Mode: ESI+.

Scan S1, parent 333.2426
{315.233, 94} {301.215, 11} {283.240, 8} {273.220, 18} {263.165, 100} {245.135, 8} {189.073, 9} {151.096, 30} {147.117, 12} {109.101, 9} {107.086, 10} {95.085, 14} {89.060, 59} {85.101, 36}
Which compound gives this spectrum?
Likely formula C21H32O3 ([M+H]+, ion C21H33O3+). RT = 663 s.
Peaks:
- m/z 263.165 C16H23O3+
- m/z 147.117 C11H15+
- m/z 109.101 C8H13+
- m/z 107.086 C8H11+
- m/z 95.085 C7H11+
- m/z 85.101 C6H13+

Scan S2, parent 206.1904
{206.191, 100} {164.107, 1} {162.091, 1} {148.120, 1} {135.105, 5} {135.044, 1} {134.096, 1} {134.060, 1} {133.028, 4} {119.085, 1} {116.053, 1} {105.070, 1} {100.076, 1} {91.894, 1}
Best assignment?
Tentative composition C14H24N+. RT = 500 s

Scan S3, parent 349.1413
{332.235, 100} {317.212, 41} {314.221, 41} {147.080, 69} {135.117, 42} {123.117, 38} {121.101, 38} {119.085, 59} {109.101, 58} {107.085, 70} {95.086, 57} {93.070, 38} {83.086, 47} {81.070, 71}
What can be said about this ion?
Tentative composition C20H22NaO4+. Another ion of the same compound would help confirm this. RT = 614 s.
Peaks:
- m/z 147.080 C10H11O+
- m/z 135.117 C10H15+
- m/z 123.117 C9H15+
- m/z 121.101 C9H13+
- m/z 119.085 C9H11+
- m/z 109.101 C8H13+
- m/z 107.085 C8H11+
- m/z 95.086 C7H11+
- m/z 93.070 C7H9+
- m/z 83.086 C6H11+
- m/z 81.070 C6H9+

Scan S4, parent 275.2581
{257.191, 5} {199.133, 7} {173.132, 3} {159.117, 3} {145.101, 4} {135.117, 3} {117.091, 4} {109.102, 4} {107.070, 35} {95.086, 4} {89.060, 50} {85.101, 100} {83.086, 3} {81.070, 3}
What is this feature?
[M+H]+ of C16H34O3; probably 2-(2-dodecoxyethoxy)ethanol, CCCCCCCCCCCCOCCOCCO or a near isomer. Class: Organooxygen compounds. RT = 660 s.
Chance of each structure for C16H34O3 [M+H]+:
- 2-(2-dodecoxyethoxy)ethanol, CCCCCCCCCCCCOCCOCCO, p=0.72
- none of these, p=0.28
Peaks:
- m/z 109.102 C8H13+
- m/z 107.070 C4H11O3+
- m/z 85.101 C6H13+

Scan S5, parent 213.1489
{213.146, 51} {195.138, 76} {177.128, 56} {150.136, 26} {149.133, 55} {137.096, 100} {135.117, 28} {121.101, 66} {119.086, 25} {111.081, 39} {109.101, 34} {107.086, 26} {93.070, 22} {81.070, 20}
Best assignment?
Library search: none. No formula scored well. Precursor loses H2O to 195.138, 2 H2O to 177.128, CH2O2 + H2O to 149.133. Small ions: 149.133 C11H17+, 137.096 C9H13O+, 135.117 C10H15+, 121.101 C9H13+, 111.081 C7H11O+, 109.101 C8H13+, 107.086 C8H11+, 93.070 C7H9+, 81.070 C6H9+. RT = 415 s

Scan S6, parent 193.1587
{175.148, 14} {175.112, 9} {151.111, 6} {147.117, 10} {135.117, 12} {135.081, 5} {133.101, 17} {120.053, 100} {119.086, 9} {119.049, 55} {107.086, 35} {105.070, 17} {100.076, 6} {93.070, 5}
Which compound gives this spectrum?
Ion formula C13H21O+; adduct and structure open. RT = 384 s

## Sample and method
Source given for the study: environmental samples
Mass spectrometer: Q Exactive
Material: reef water dissolved organic matter
Setting: coral reef
Project: Moorea2021 Diel PearlJam Recharge
